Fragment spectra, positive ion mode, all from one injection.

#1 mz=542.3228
MAIN PEAKS [above 20% of base peak]	104.106 [C5H14NO+], 184.073 [C5H15NO4P+]
OTHER PEAKS [below 20%]	86.096 [C5H12N+], 124.999 [C2H6O4P+], 146.978, 181.028, 185.077, 186.081, 359.256, 481.233, 482.230, 524.315, 542.320 [C28H49NO7P+ (precursor)]
ID: Likely the lipid LPC 20:5 (C28H48NO7P, [M+H]+). (p = 0.79). Observed at 188 s.

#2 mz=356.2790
MAIN PEAKS [above 20% of base peak]	85.028 [C4H5O2+], 135.116 [C10H15+], 144.102 [C7H14NO2+], 195.176, 297.202, 356.279 [C20H38NO4+ (precursor)]
OTHER PEAKS [below 20%]	84.998, 86.027, 97.062, 97.101 [C7H13+], 109.100 [C8H13+], 121.102, 131.039, 145.108, 177.164, 178.045, 178.166, 240.057
ID: Tentatively the lipid CAR 13:1 (C20H37NO4, [M+H]+). (p = 0.59). Observed at 182 s.

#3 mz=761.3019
MAIN PEAKS [above 20% of base peak]	299.139 [C17H19N2O3+], 300.142, 475.171 [C23H27N2O9+]
OTHER PEAKS [below 20%]	241.132, 301.146, 476.174, 477.175
ID: Tentatively Bilirubin glucuronide, C=CC1=C(C)C(=Cc2[nH]c(Cc3[nH]c(C=C4NC(=O)C(C)=C4C=C)c(C)c3CCC(=O)O)c(CCC(=O)OC3OC(C(=O)O)C(O)C(O)C3O)c2C)NC1=O or a related isomer (C39H44N4O12, [M+H]+). Class: Tetrapyrroles and derivatives. (p = 0.53). Observed at 170 s.
Possible structures for C39H44N4O12 [M+H]+ (probability): 0.23 Bilirubin glucuronide, C=CC1=C(C)C(=Cc2[nH]c(Cc3[nH]c(C=C4NC(=O)C(C)=C4C=C)c(C)c3CCC(=O)O)c(CCC(=O)OC3OC(C(=O)O)C(O)C(O)C3O)c2C)NC1=O; 0.21 mono(glucosyluronic acid)bilirubin, C=CC1=C(C)C(=Cc2[nH]c(Cc3[nH]c(C=C4NC(=O)C(C)=C4C=C)c(C)c3CCC(=O)OC3OC(C(=O)O)C(O)C(O)C3O)c(CCC(=O)O)c2C)NC1=O; 0.03 C=CC1=C(C)C(=Cc2[nH]c(Cc3[nH]c(C=C4NC(=O)C(C)=C4C=C)c(C)c3CCC(=O)O)c(CCC(=O)OC3C(O)C(O)OC(C(=O)O)C3O)c2C)NC1=O; 0.03 C=CC1=C(C)C(=Cc2[nH]c(Cc3[nH]c(C=C4NC(=O)C(C)=C4C=C)c(C)c3CCC(=O)O)c(CCC(=O)OC3C(O)OC(C(=O)O)C(O)C3O)c2C)NC1=O; 0.50 not listed

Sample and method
Sample origin: Mus musculus
Instrument: impact
Sample: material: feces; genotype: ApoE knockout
Title: ApoE-Knockout Mice Hypoxia Antibiotics
